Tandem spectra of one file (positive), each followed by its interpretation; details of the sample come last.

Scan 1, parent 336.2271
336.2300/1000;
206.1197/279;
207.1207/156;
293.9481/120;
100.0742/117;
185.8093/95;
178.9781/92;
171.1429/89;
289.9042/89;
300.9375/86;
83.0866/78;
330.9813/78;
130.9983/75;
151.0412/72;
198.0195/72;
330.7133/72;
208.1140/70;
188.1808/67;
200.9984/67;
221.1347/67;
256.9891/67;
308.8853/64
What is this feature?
Ion formula C18H30N3O3+; adduct and structure open. This scan alone may not settle the call. RT = 85 s

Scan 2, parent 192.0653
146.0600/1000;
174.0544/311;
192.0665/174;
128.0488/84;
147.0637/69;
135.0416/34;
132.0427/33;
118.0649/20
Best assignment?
[M+H]+ of C10H9NO3, probably (2-oxo-2,3-dihydro-1H-indol-3-yl)acetic acid, O=C(O)CC1C(O)=Nc2ccccc21. Class: Indoles and derivatives. RT = 129 s.
Peak formulas, by exact mass: 128.0488 C9H6N+ (CH2O2 + H2O lost); 146.0600 C9H8NO+ (CH2O2 lost); 174.0544 C10H8NO2+ (H2O lost); 192.0665 precursor
Possible structures for C10H9NO3 [M+H]+ (probability): (2-oxo-2,3-dihydro-1H-indol-3-yl)acetic acid, O=C(O)CC1C(O)=Nc2ccccc21 78%; 4-hydroxy-1,2-dihydroquinoline-2-carboxylic acid, O=C(O)C1C=C(O)c2ccccc2N1 3%; not listed 19%

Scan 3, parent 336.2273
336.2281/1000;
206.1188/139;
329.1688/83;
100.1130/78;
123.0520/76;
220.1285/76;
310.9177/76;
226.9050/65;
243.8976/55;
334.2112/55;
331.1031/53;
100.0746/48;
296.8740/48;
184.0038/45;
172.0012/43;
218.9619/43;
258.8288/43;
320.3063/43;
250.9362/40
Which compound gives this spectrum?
Ion formula C18H30N3O3+; adduct and structure open. This scan alone may not settle the call. RT = 86 s

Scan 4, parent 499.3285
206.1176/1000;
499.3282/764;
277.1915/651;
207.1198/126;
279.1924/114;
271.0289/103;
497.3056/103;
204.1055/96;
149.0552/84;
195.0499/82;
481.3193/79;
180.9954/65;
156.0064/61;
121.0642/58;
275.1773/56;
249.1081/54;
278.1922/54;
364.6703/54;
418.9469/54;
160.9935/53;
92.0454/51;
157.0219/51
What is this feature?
Tentative composition C28H43N4O4+. RT = 133 s.
Peak formulas, by exact mass: 121.0642 C8H9O+; 149.0552 C4H9N2O4+; 195.0499 C7H7N4O3+; 206.1176 C12H16NO2+; 275.1773 C16H23N2O2+; 277.1915 C16H25N2O2+; 481.3193 C28H41N4O3+ (H2O lost); 499.3282 precursor
Possible structures (probability): O=C(CCc1ccccc1O)NCCCNCCCCNCCCNC(=O)CCc1ccccc1O as [M+H]+ 31%; CCN1CN2CCc3cc(OC)c(OC)cc3C2CC1CC1NCCc2cc(OC)c(OC)cc21 as [M+NH4]+ 5%; not listed 64%

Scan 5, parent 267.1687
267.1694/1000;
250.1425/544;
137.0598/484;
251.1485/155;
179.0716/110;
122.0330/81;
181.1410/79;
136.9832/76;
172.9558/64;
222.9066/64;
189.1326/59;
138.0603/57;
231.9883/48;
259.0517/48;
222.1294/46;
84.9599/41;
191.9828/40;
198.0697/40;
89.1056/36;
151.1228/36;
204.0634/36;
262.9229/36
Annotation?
[M+H]+ of C14H22N2O3; best candidate, uncertain: COc1cc(CCC(=O)NCCCCN)ccc1O. Class: Phenols. RT = 64 s.
Peak formulas, by exact mass: 137.0598 C8H9O2+; 151.1228 C9H15N2+; 179.0716 C10H11O3+ (C4H12N2 lost); 250.1425 C14H20NO3+ (NH3 lost); 267.1694 precursor
Possible structures for C14H22N2O3 [M+H]+ (probability): COc1cc(CCC(=O)NCCCCN)ccc1O 64%; not listed 36%

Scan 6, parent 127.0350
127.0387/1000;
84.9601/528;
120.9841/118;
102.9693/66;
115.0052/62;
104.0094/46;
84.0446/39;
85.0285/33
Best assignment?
Unassigned. RT = 71 s

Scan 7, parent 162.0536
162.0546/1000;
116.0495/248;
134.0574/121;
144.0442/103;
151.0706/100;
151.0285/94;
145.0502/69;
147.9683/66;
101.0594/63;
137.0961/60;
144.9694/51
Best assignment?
Losses from the precursor: H2O to 144.0442. Fragments with one fitting formula: 116.0495 C8H6N+. RT = 92 s

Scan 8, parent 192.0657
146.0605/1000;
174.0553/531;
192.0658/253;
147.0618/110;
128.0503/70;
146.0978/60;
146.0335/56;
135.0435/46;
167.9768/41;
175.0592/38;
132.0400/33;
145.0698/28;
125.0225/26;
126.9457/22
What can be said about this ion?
[M+H]+ of C10H9NO3; best candidate, uncertain: (2-oxo-2,3-dihydro-1H-indol-3-yl)acetic acid, O=C(O)CC1C(O)=Nc2ccccc21. This scan alone may not settle the call. RT = 128 s.
Peak formulas, by exact mass: 128.0503 C9H6N+ (CH2O2 + H2O lost); 135.0435 C8H7O2+ (C2H3NO lost); 146.0605 C9H8NO+ (CH2O2 lost); 174.0553 C10H8NO2+ (H2O lost); 192.0658 precursor
Possible structures for C10H9NO3 [M+H]+ (probability): (2-oxo-2,3-dihydro-1H-indol-3-yl)acetic acid, O=C(O)CC1C(O)=Nc2ccccc21 57%; 5-hydroxyindole-3-acetic acid, O=C(O)Cc1c[nH]c2ccc(O)cc12 4%; not listed 39%

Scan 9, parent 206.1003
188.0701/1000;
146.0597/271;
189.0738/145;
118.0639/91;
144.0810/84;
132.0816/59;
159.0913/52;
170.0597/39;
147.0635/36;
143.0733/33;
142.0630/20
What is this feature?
Fragments with one fitting formula: 144.0810 C10H10N+, 132.0816 C9H10N+. RT = 56 s

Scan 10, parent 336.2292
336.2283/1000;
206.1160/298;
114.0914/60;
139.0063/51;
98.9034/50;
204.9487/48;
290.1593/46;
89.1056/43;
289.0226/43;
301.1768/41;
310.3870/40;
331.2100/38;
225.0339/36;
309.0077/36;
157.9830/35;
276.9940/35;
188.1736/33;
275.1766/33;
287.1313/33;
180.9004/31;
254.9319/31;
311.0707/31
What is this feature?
Ion formula C18H30N3O3+; adduct and structure open. This scan alone may not settle the call. RT = 87 s

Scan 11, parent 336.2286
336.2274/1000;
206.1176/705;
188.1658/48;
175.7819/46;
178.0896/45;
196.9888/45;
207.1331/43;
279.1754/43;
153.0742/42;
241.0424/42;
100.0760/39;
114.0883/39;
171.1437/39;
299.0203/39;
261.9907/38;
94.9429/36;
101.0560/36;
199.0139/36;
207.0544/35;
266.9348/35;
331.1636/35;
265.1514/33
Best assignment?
C18H30N3O3+; most likely C18H29N3O3 as [M+H]+. No structure assigned. Class: Phenols. This scan alone may not settle the call. RT = 89 s.
Peak formulas, by exact mass: 100.0760 C5H10NO+; 188.1658 C10H22NO2+; 206.1176 C12H16NO2+; 336.2274 precursor
Possible structures for C18H29N3O3 [M+H]+ (probability): CC(=O)NCCCCNCCCNC(=O)CCc1ccc(O)cc1 (in silico) 20%; not listed 80%

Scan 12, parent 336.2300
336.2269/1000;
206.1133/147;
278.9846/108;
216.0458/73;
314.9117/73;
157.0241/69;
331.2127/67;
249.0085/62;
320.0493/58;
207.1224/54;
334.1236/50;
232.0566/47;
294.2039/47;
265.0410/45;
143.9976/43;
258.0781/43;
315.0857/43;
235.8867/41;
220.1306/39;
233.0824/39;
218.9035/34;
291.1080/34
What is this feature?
Tentative composition C18H30N3O3+. This scan alone may not settle the call. RT = 82 s

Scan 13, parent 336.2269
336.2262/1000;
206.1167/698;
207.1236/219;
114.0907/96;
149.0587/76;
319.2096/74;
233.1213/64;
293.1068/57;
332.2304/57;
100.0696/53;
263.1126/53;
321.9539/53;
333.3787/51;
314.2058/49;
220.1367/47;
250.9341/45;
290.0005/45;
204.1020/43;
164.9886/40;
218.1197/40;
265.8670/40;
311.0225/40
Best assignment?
C18H30N3O3+; most likely C18H29N3O3 as [M+H]+. No structure assigned. Class: Phenols. This scan alone may not settle the call. RT = 90 s.
Peak formulas, by exact mass: 114.0907 C6H12NO+; 204.1020 C12H14NO2+; 206.1167 C12H16NO2+; 336.2262 precursor
Possible structures for C18H29N3O3 [M+H]+ (probability): CC(=O)NCCCCNCCCNC(=O)CCc1ccc(O)cc1 (in silico) 18%; not listed 82%

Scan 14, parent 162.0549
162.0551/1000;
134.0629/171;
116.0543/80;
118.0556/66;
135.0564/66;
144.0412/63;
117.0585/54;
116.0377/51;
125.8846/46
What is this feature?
Ion formula C9H8NO2+; adduct and structure open. May be an in-source fragment. RT = 91 s

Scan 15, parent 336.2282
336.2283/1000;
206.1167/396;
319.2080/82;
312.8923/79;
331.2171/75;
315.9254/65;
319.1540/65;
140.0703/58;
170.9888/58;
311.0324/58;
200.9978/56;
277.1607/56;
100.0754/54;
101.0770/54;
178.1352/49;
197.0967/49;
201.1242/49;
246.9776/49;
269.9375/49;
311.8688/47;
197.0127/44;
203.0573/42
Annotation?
Ion formula C18H30N3O3+; adduct and structure open. This scan alone may not settle the call. RT = 83 s

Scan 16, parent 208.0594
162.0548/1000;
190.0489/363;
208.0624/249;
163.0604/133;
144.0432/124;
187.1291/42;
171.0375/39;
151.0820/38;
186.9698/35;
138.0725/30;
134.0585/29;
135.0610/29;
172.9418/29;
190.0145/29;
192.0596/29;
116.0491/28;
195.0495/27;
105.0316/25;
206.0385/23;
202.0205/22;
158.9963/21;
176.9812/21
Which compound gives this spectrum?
C10H10NO4+; most likely C10H9NO4 as [M+H]+. No structure assigned. This scan alone may not settle the call. RT = 90 s.
Peak formulas, by exact mass: 144.0432 C9H6NO+ (CH2O2 + H2O lost); 162.0548 C9H8NO2+ (CH2O2 lost); 190.0489 C10H8NO3+ (H2O lost); 208.0624 precursor

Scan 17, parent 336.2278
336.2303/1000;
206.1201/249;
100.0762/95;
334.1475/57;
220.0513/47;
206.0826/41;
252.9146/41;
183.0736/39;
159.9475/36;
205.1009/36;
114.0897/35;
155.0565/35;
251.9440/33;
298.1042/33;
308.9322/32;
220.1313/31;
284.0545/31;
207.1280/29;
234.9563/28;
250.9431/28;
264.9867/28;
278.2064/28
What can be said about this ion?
Ion formula C18H30N3O3+; adduct and structure open. This scan alone may not settle the call. RT = 87 s

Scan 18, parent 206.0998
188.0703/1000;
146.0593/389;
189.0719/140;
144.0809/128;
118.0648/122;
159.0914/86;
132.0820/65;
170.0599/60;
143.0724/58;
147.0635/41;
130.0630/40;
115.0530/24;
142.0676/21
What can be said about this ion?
Fragments with one fitting formula: 144.0809 C10H10N+, 132.0820 C9H10N+, 118.0648 C8H8N+. RT = 54 s

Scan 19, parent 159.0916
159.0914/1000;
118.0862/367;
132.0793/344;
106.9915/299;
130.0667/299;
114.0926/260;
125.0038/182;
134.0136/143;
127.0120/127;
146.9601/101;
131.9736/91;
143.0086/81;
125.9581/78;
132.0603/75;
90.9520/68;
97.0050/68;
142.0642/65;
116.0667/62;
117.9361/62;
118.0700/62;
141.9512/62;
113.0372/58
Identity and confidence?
Tentative composition C10H11N2+. Much of the strong signal is not assigned to this ion. RT = 59 s

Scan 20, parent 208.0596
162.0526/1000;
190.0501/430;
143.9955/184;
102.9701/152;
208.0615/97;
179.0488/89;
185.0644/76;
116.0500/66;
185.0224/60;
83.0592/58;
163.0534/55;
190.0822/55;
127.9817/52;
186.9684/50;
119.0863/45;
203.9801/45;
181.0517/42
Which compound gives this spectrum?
Ion formula C10H10NO4+; adduct and structure open. This scan alone may not settle the call. RT = 90 s

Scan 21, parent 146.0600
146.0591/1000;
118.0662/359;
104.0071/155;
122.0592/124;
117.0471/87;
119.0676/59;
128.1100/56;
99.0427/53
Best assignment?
Ion formula C9H8NO+; adduct and structure open. RT = 57 s

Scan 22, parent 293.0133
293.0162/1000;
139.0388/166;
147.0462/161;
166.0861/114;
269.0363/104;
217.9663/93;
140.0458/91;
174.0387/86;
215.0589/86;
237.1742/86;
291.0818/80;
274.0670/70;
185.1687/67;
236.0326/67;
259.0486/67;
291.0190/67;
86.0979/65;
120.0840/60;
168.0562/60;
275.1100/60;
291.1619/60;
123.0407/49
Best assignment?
Tentative composition C9H10N4NaO2S2+. This scan alone may not settle the call. RT = 132 s

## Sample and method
Source: Homo sapiens
Mass spectrometer: impact
Time: day 2
Clinical group: healthy
Extract: ethanol-water (9:1)
Method: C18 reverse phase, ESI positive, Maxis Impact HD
Material: feces
Project: Malawi Legume Study
Tags: Stool, metabolomics
